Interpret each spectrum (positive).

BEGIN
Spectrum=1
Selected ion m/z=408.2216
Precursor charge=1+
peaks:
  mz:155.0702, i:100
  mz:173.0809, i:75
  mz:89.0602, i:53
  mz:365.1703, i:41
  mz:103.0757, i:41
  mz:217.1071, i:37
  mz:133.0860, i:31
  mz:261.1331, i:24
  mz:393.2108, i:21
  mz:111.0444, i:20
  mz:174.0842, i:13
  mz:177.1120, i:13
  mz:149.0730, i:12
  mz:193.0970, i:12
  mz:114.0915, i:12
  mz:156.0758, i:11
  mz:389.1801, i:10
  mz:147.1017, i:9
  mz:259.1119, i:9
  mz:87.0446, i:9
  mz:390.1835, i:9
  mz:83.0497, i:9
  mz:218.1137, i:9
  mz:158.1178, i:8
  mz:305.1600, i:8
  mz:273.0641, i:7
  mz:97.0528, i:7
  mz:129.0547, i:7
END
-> Small ions: 89.0602 C4H9O2+, 87.0446 C4H7O2+. Possible markers: 89.0602 (polyethylene glycol unit). Retention time: 3.2 min.

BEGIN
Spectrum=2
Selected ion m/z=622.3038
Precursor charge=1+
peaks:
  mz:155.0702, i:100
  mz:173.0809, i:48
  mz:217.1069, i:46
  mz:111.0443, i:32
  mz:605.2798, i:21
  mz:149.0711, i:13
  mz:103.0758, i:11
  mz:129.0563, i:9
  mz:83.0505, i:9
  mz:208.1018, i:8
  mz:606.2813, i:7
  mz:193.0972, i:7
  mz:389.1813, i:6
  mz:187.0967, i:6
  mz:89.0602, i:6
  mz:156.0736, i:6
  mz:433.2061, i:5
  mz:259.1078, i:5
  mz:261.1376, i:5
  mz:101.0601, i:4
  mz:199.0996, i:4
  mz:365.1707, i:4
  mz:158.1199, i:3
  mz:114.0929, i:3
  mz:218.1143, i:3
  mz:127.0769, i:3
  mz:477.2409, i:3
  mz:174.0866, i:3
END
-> Ion C28H48NO14+, likely [M+NH4]+ of C28H44O14; structure open. Likely class: Carboxylic acids and derivatives. A better scan would help confirm this. Retention time: 5.3 min.
Annotated peaks: 83.0505 = C5H7O+ | 89.0602 = C4H9O2+ | 101.0601 = C5H9O2+ | 103.0758 = C5H11O2+ | 111.0443 = C6H7O2+ | 129.0563 = C6H9O3+ | 187.0967 = C9H15O4+ | 217.1069 = C10H17O5+ | 389.1813 = C18H29O9+ | 433.2061 = C20H33O10+ (loss of C8H15NO4) | 605.2798 = C28H45O14+ (loss of NH3)

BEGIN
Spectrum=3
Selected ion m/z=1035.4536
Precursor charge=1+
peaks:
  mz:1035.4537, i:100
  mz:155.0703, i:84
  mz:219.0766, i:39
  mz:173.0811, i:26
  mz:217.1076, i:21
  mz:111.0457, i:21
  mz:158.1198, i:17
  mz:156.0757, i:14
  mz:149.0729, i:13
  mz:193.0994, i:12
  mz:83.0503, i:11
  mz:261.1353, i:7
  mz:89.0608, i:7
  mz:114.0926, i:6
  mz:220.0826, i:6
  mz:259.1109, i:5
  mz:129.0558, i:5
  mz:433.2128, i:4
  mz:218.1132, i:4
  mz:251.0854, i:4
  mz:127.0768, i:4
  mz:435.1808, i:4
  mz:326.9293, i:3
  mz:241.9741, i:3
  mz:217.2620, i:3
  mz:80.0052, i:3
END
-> Small ions: 158.1198 C8H16NO2+, 89.0608 C4H9O2+. Retention time: 5.4 min.

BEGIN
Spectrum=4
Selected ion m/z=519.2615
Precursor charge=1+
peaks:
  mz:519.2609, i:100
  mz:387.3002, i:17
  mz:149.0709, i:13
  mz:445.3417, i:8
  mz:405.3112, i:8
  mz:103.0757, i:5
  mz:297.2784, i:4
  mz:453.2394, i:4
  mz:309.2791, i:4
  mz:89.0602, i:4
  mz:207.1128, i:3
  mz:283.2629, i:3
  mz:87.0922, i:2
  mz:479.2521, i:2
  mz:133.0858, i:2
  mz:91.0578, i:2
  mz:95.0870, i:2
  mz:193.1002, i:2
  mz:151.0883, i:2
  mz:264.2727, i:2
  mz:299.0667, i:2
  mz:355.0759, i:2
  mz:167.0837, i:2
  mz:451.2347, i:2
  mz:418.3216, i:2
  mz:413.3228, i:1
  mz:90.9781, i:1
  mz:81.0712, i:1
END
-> Small ions: 95.0870 C7H11+, 89.0602 C4H9O2+, 87.0922 C4H11N2+, 81.0712 C6H9+. Possible markers: 89.0602 (polyethylene glycol unit). Retention time: 8.2 min.

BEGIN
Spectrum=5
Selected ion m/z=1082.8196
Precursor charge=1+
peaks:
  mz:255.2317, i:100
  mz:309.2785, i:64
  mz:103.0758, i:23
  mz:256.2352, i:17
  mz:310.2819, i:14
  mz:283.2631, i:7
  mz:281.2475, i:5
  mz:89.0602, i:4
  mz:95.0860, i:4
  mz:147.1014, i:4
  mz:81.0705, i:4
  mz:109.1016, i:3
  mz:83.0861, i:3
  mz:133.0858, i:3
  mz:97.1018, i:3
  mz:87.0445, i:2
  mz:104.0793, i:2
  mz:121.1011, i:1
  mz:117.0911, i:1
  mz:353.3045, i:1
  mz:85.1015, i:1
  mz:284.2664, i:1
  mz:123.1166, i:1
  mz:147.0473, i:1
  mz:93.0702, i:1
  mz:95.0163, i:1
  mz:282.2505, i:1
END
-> Best ion formula, uncertain: C58H116NO16+. Retention time: 9.4 min.
Candidates for C58H112O16 [M+NH4]+, with the chance of each: CCCCCCCCC=CCCCCCCCC(=O)OCCOCCOCCOCCOCCOCCOCCOCCOCCOCCOCCOCCOCCOC(=O)CCCCCCCCCCCCC (in silico), p=0.18 | none of these, p=0.82
Annotated peaks: 95.0860 = C7H11+ | 103.0758 = C5H11O2+ | 255.2317 = C16H31O2+ | 281.2475 = C18H33O2+ | 283.2631 = C18H35O2+ | 309.2785 = C20H37O2+

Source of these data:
Organism: Homo sapiens
Mass spectrometer: Q Exactive
Preparation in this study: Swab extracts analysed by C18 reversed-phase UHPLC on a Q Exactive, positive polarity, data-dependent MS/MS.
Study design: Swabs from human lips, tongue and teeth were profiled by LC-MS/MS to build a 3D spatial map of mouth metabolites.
Method: C18 RP-UHPLC, Q Exactive, positive mode
Material: mouth swab
Project: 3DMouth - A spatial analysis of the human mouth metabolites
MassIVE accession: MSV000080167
